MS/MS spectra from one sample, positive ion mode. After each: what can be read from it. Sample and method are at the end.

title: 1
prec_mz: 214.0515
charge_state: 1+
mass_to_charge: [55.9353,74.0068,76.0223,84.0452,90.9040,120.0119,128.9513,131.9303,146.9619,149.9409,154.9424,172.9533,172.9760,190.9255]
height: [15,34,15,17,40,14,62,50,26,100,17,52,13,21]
Probably not a sample metabolite as such: iron adduct ion, FeC6H14N4O+. Estimated probability 0.85. RT = 36 s

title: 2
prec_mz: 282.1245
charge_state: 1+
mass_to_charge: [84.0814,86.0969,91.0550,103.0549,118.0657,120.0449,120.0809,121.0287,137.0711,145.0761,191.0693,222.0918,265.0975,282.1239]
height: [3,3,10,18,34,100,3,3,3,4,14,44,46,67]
label: [null,null,"C7H7+","C8H7+","C8H8N+","C7H6NO+",null,null,null,null,"C9H9N3O2+•","C15H12NO+ loss of CH4N2O","C16H13N2O2+ loss of NH3","C16H16N3O2+ precursor"]
Best ion formula, uncertain: C16H16N3O2+. Estimated probability 0.59. RT = 137 s

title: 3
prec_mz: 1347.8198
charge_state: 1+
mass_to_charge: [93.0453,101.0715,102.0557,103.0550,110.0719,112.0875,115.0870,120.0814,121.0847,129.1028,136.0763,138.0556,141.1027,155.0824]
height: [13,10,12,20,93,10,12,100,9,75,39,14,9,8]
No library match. No formula scored well. Small ions: 155.0824 C7H11N2O2+, 120.0814 C8H10N+, 115.0870 C5H11N2O+, 112.0875 C5H10N3+, 110.0719 C5H8N3+, 103.0550 C8H7+, 102.0557 C4H8NO2+, 101.0715 C4H9N2O+, 93.0453 C5H5N2+. Possible markers: 120.0814 (phenylalanine immonium), 110.0719 (histidine immonium). RT = 151 s

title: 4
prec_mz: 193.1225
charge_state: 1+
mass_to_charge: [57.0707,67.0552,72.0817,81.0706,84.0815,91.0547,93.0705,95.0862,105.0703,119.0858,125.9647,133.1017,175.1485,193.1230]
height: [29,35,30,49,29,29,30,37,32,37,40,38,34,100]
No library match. No formula scored well. Precursor loses C2H4O2 to 133.1017. Small ions: 133.1017 C10H13+, 119.0858 C9H11+, 105.0703 C8H9+, 95.0862 C7H11+, 93.0705 C7H9+, 91.0547 C7H7+, 84.0815 C5H10N+, 81.0706 C6H9+, 72.0817 C4H10N+, 67.0552 C5H7+, 57.0707 C4H9+. Possible markers: 91.0547 (benzyl or tropylium), 84.0815 (lysine or pipecolate immonium). RT = 167 s

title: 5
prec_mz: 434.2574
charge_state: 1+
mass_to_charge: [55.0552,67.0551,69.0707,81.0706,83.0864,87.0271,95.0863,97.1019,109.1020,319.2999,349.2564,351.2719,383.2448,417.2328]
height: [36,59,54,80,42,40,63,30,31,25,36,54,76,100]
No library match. Tentative formulas, best first: C21H40NO6S+ (82% of fragment height). Assuming C21H40NO6S+: assigned ions: 417.2328 C21H37O6S+, 383.2448 C21H35O6+, 109.1020 C8H13+, 97.1019 C7H13+, 95.0863 C7H11+, 87.0271 C4H7S+, 83.0864 C6H11+, 81.0706 C6H9+, 69.0707 C5H9+, 67.0551 C5H7+, 55.0552 C4H7+. Precursor loses NH3 to 417.2328. RT = 216 s

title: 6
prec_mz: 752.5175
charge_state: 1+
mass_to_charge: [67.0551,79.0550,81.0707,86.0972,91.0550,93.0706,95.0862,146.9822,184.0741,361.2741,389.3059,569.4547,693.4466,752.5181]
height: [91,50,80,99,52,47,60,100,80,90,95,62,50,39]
label: ["C5H7+","C6H7+","C6H9+","C5H12N+","C7H7+","C7H9+","C7H11+","C2H5NaO4P+",null,null,null,null,null,"C40H76NNaO8P+ precursor"]
A weak lead: PC 32:2, C40H76NO8P, [M+Na]+. Estimated probability 0.69. RT = 225 s

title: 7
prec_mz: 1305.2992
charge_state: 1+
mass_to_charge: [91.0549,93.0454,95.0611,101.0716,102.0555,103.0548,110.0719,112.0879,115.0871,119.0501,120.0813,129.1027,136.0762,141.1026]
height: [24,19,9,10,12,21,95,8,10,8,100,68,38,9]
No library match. No formula scored well. Small ions: 120.0813 C8H10N+, 115.0871 C5H11N2O+, 110.0719 C5H8N3+, 103.0548 C8H7+, 102.0555 C4H8NO2+, 101.0716 C4H9N2O+, 95.0611 C5H7N2+, 93.0454 C5H5N2+, 91.0549 C7H7+. Possible markers: 120.0813 (phenylalanine immonium), 110.0719 (histidine immonium), 91.0549 (benzyl or tropylium). RT = 360 s

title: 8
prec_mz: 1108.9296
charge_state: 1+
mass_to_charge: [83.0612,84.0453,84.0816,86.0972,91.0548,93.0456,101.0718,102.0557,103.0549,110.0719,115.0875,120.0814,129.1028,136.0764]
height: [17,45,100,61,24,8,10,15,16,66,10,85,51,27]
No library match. No formula scored well. Small ions: 136.0764 C8H10NO+, 120.0814 C8H10N+, 115.0875 C5H11N2O+, 110.0719 C5H8N3+, 103.0549 C8H7+, 102.0557 C4H8NO2+, 101.0718 C4H9N2O+, 93.0456 C5H5N2+, 91.0548 C7H7+, 86.0972 C5H12N+, 84.0816 C5H10N+, 84.0453 C4H6NO+, 83.0612 C4H7N2+. Possible markers: 136.0764 (tyrosine immonium), 120.0814 (phenylalanine immonium), 110.0719 (histidine immonium). RT = 362 s

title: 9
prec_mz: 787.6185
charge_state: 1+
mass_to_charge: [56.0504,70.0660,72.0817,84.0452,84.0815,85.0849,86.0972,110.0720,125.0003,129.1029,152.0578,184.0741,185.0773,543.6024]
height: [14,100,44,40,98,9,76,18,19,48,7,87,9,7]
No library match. No formula scored well. Small ions: 110.0720 C5H8N3+, 86.0972 C5H12N+, 84.0815 C5H10N+, 84.0452 C4H6NO+, 72.0817 C4H10N+, 70.0660 C4H8N+, 56.0504 C3H6N+. Possible markers: 110.0720 (histidine immonium), 84.0815 (lysine or pipecolate immonium), 84.0452 (glutamate or glutamine fragment). RT = 363 s

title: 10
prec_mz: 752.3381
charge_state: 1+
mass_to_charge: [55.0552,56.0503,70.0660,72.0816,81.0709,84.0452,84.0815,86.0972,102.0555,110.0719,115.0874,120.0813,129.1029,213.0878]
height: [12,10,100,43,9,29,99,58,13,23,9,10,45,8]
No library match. Tentative formulas, best first: C39H50N3O12+ (91% of fragment height). Small ions: 129.1029 C6H13N2O+, 120.0813 C8H10N+, 115.0874 C5H11N2O+, 110.0719 C5H8N3+, 102.0555 C4H8NO2+, 86.0972 C5H12N+, 84.0815 C5H10N+, 84.0452 C4H6NO+, 81.0709 C6H9+, 72.0816 C4H10N+, 70.0660 C4H8N+, 56.0503 C3H6N+, 55.0552 C4H7+. Possible markers: 110.0719 (histidine immonium), 86.0972 (leucine or isoleucine immonium), 84.0815 (lysine or pipecolate immonium). RT = 363 s

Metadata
Sample origin: Mus musculus
Acquired on: Q Exactive Plus
Latitude and longitude as deposited: 35.19 N, 97.44 W
Treatment: uninfected control
Health: healthy
Material: lung tissue
Extract: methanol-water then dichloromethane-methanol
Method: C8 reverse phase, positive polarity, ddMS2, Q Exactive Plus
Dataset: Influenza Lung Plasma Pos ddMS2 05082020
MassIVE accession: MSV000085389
